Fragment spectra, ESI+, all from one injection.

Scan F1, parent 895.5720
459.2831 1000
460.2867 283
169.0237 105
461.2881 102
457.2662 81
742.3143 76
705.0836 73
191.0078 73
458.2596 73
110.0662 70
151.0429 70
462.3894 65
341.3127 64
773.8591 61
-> Tentative composition C48H89KO10P+. Another ion of the same compound would help confirm this. Eluted at 11.2 min.

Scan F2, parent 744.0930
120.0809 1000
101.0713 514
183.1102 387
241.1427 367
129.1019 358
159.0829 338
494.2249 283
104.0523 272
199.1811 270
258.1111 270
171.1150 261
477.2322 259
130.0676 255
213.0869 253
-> Low-mass fragments fit 120.0809 C8H10N+, 101.0713 C4H9N2O+. Commonly read as 120.0809 (phenylalanine immonium), though other structures fit. Formula: undetermined. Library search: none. Eluted at 7.8 min.

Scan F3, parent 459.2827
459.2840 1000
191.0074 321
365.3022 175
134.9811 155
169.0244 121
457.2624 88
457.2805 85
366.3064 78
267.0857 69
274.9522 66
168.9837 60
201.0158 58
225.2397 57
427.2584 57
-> Mass differences fit CH4O to 427.2584. Formula: undetermined. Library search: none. Eluted at 11.3 min.

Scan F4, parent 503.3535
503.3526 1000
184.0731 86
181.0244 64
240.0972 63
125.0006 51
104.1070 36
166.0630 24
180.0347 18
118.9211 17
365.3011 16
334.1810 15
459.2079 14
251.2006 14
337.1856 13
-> Low-mass fragments fit 104.1070 C5H14NO+. Commonly read as 104.1070 (choline), though other structures fit. Formula: undetermined. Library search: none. Eluted at 9.1 min.

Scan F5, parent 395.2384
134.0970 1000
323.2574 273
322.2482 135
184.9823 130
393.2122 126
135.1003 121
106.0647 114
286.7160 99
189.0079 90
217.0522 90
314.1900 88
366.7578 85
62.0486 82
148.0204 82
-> Low-mass fragments fit 134.0970 C9H12N+, 106.0647 C7H8N+. Formula: undetermined. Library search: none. Eluted at 13.4 min.

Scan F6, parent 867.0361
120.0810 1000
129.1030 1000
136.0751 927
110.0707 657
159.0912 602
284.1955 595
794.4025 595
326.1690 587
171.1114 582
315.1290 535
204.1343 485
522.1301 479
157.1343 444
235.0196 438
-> Low-mass fragments fit 157.1343 C8H17N2O+, 120.0810 C8H10N+. Commonly read as 120.0810 (phenylalanine immonium), though other structures fit. Formula: undetermined. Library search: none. Eluted at 7.3 min.

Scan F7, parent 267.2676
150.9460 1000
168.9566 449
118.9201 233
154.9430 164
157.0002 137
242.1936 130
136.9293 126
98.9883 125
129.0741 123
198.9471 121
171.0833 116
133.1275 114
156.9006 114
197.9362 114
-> Tentative composition C18H35O+. Some main peaks are unassigned, so the spectrum may be mixed. Eluted at 10.5 min.

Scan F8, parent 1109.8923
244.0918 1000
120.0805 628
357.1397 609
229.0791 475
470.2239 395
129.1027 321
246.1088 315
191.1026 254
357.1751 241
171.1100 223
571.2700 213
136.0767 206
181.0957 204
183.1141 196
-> Low-mass fragments fit 136.0767 C8H10NO+, 120.0805 C8H10N+. Commonly read as 136.0767 (tyrosine immonium), 120.0805 (phenylalanine immonium), though other structures fit. Formula: undetermined. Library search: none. Eluted at 7.1 min.

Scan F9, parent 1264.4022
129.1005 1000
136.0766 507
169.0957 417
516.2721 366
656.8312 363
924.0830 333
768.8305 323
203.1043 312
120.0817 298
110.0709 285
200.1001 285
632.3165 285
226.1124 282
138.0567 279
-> Low-mass fragments fit 136.0766 C8H10NO+, 120.0817 C8H10N+. Commonly read as 136.0766 (tyrosine immonium), 120.0817 (phenylalanine immonium), though other structures fit. Formula: undetermined. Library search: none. Eluted at 7.1 min.

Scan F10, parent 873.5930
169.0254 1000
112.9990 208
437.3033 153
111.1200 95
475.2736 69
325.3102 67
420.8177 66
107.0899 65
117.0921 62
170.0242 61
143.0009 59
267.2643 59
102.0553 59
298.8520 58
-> Low-mass fragments fit 117.0921 C6H13O2+, 102.0553 C4H8NO2+. Formula: undetermined. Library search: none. Eluted at 11.2 min.

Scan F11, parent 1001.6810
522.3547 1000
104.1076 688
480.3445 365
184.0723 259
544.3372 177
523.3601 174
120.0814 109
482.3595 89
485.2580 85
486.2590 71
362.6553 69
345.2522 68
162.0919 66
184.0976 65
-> Low-mass fragments fit 120.0814 C8H10N+, 104.1076 C5H14NO+. Commonly read as 104.1076 (choline), though other structures fit. Formula: undetermined. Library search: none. Eluted at 9.0 min.

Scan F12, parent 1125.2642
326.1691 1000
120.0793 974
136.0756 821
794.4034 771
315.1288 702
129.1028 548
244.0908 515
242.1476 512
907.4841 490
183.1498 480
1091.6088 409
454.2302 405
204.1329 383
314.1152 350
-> Formula: undetermined. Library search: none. Eluted at 7.5 min.

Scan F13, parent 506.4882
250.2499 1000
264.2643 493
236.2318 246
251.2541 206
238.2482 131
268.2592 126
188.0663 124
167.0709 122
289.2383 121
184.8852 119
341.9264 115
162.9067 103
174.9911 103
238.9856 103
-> Tentative composition C33H64NO2+. A better scan would help confirm this. Some main peaks are unassigned, so the spectrum may be mixed. Eluted at 13.6 min.

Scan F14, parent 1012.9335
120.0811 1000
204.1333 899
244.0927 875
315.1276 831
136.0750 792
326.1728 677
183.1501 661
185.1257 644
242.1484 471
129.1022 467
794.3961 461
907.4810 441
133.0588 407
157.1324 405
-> Low-mass fragments fit 120.0811 C8H10N+. Commonly read as 120.0811 (phenylalanine immonium), though other structures fit. Formula: undetermined. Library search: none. Eluted at 7.6 min.

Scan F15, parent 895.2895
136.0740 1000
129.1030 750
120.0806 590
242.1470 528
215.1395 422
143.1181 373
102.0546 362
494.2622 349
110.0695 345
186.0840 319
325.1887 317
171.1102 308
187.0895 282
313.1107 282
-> Low-mass fragments fit 120.0806 C8H10N+, 102.0546 C4H8NO2+. Commonly read as 120.0806 (phenylalanine immonium), though other structures fit. Formula: undetermined. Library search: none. Eluted at 7.2 min.

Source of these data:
Organism or sample type: Homo sapiens
Mass spectrometer: maXis
Material: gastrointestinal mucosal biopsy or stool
Method: aqueous extract, maXis
Data set: Human dataset
